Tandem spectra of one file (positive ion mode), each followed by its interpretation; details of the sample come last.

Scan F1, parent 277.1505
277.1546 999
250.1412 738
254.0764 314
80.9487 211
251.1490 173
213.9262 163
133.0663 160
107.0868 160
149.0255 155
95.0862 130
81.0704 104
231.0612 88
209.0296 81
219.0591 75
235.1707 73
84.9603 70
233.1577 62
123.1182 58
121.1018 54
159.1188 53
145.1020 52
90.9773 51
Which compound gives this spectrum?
No confident formula. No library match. Elutes at 3.6 min.

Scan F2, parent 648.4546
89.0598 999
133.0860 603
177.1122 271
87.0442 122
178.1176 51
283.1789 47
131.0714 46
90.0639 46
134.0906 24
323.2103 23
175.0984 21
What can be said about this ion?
Fragment formulas: 177.1122 C8H17O4+, 133.0860 C6H13O3+, 89.0598 C4H9O2+, 87.0442 C4H7O2+. C30H66NO13+; most likely C30H62O13 as [M+NH4]+. No structure assigned. (p = 0.78). Elutes at 3.5 min.
Possible structures for C30H62O13 [M+NH4]+ (probability): 0.10 CC(CO)OCC(C)OCC(C)OCC(C)OCC(C)OCC(C)OCCOCCOCCOCCOCCOCCO (in silico); 0.03 CCCCCCOCCOCCOCCOCCOCCOCCOCCOCCOCCOCCOCCOCCO; 0.87 other

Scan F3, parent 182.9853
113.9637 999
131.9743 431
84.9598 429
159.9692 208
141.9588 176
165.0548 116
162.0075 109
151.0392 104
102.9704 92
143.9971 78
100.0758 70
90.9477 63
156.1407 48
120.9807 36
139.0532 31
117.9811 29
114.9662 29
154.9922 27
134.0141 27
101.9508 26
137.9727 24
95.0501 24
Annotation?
Likely inorganic or metal-containing ion. (p = 0.80). Elutes at 3.5 min.

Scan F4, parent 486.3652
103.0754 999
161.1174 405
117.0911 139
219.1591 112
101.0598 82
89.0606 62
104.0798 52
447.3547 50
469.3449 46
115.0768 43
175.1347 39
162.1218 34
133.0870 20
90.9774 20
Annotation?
C23H52NO9+; most likely C23H48O9 as [M+NH4]+. No structure assigned. A better scan would help confirm this. (p = 0.90). Elutes at 3.6 min.

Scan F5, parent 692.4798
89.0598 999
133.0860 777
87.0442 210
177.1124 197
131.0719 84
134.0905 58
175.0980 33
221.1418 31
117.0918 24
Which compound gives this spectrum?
Main product ions: 133.0860 C6H13O3+, 89.0598 C4H9O2+. Best ion formula, uncertain: C32H70NO14+. (p = 0.67). Elutes at 3.6 min.
Possible structures for C32H66O14 [M+NH4]+ (probability): 0.10 CC(CO)OCC(C)OCC(C)OCC(C)OCC(C)OCC(C)OCCOCCOCCOCCOCCOCCOCCO (in silico); 0.90 other

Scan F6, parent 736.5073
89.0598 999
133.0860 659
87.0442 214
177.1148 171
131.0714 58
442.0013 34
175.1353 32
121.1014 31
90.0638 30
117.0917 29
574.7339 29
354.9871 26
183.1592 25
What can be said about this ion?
C34H74NO15+; most likely C34H70O15 as [M+NH4]+. No structure assigned. A better scan would help confirm this. (p = 0.80). Elutes at 3.6 min.
Possible structures for C34H70O15 [M+NH4]+ (probability): 0.13 CCCCCCOCCOCCOCCOCCOCCOCCOCCOCCOCCOCCOCCOCCOCCOCCO (in silico); 0.87 other

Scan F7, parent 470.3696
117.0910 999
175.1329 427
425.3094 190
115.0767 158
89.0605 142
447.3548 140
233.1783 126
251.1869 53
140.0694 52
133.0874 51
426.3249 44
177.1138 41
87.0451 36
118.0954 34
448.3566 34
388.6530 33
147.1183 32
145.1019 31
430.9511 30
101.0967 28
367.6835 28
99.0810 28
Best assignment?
Losses from the precursor: C2H7N to 425.3094. Assigned ions: 425.3094 C21H45O8+, 175.1329 C9H19O3+, 117.0910 C6H13O2+, 89.0605 C4H9O2+. C23H52NO8+; most likely C23H48O8 as [M+NH4]+. No structure assigned. (p = 0.77). Elutes at 3.5 min.
Possible structures for C23H48O8 [M+NH4]+ (probability): 0.36 CCOCC(C)OCC(C)OCC(C)OCC(C)OCC(C)OCC(C)OCC(C)O; 0.10 CCOC(C)COC(C)COC(C)COC(C)COC(C)COC(C)COC(C)CO; 0.04 COCC(C)OCC(C)OCC(C)OCC(C)OCC(C)OCC(C)OCC(C)OC; 0.50 other

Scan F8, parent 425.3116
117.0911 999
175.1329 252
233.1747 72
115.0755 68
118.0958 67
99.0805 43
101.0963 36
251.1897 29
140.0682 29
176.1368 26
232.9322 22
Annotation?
Main product ions: 233.1747 C12H25O4+, 175.1329 C9H19O3+, 117.0911 C6H13O2+, 115.0755 C6H11O2+. Tentatively PPG (7), CC(O)COC(C)COC(C)COC(C)COC(C)COC(C)COC(C)CO (C21H44O8, [M+H]+). Class: Organooxygen compounds. (p = 0.68). Elutes at 3.5 min.
Possible structures for C21H44O8 [M+H]+ (probability): 0.68 PPG (7), CC(O)COC(C)COC(C)COC(C)COC(C)COC(C)COC(C)CO; 0.07 CC(O)COCC(C)OCC(C)OCC(C)OCC(C)OCC(C)OCC(C)O; 0.06 OCCCOCCCOCCCOCCCOCCCOCCCOCCCO; 0.19 other

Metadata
Organism: Zea mays with Bacillus subtilis
Mass spectrometer: Q-Exactive
Preparation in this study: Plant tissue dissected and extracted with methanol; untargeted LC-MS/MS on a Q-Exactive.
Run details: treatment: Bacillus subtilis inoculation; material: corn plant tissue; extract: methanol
Title: Corn-Bacillus Interaction V
Tags: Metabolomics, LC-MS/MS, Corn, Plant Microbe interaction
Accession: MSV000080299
